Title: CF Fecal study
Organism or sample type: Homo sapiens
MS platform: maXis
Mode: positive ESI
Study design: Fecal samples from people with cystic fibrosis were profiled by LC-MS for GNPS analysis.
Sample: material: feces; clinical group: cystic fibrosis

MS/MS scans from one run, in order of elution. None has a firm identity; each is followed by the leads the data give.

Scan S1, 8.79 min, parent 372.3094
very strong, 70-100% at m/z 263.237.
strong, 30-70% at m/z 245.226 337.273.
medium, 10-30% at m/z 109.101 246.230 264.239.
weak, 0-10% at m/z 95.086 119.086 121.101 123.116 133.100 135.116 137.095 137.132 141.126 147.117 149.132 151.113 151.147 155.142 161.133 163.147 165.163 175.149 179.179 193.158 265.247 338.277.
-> C21H42NO4+; most likely C21H38O4 as [M+NH4]+. No structure assigned.
Peak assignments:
95.086 C7H11+
109.101 C8H13+
121.101 C9H13+
123.116 C9H15+
133.100 C10H13+
135.116 C10H15+
137.132 C10H17+
147.117 C11H15+
149.132 C11H17+
161.133 C12H17+
163.147 C12H19+
165.163 C12H21+
179.179 C13H23+
245.226 C18H29+
263.237 C18H31O+
337.273 C21H37O3+ loss of H2O + NH3

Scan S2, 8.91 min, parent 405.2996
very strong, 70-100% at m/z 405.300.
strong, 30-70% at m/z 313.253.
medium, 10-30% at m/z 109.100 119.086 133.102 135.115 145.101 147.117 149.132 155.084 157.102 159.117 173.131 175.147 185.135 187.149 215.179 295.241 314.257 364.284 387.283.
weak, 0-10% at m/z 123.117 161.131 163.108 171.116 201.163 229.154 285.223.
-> C25H41O4+; most likely C25H40O4 as [M+H]+. No structure assigned. A better scan would help confirm this.
Peak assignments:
109.100 C8H13+
119.086 C9H11+
123.117 C9H15+
133.102 C10H13+
145.101 C11H13+
147.117 C11H15+
149.132 C11H17+
157.102 C12H13+
159.117 C12H15+
171.116 C13H15+
175.147 C13H19+
201.163 C15H21+
215.179 C16H23+
295.241 C22H31+
313.253 C22H33O+ loss of C3H8O3
405.300 C25H41O4+ (precursor)

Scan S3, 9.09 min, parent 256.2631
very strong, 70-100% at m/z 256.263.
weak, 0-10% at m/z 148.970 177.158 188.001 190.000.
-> Tentative composition C16H34NO+.
